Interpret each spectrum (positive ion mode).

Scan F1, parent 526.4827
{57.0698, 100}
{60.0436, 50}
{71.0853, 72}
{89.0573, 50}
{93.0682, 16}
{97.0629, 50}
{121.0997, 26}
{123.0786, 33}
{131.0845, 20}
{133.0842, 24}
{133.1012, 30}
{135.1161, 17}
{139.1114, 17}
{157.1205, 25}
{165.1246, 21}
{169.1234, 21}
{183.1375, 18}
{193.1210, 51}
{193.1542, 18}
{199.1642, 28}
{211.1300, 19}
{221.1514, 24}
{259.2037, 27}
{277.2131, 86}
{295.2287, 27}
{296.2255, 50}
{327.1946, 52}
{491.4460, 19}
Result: Tentative composition C32H64NO4+. Elutes at 658 s.

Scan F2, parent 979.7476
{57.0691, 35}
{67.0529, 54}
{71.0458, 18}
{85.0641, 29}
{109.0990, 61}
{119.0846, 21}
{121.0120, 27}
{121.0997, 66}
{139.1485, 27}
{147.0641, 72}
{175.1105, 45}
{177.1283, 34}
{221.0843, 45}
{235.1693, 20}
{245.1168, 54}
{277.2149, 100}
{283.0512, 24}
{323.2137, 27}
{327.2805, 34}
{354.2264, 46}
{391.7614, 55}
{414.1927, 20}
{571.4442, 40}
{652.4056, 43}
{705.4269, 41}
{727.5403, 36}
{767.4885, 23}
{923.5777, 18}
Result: Composition C57H103O12+; not identified further. This ion alone may not settle the call. Elutes at 656 s.

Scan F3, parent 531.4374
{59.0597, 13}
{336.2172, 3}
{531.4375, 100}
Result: Tentative composition C32H60NaO4+. This ion alone may not settle the call. Elutes at 659 s.

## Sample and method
Organism: Tunicata
Instrument: 6545 Q-TOF LC/MS
Preparation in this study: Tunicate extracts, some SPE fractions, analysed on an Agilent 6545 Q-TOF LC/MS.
Method: Agilent 6545 Q-TOF LC/MS
Material: tunicate
Project: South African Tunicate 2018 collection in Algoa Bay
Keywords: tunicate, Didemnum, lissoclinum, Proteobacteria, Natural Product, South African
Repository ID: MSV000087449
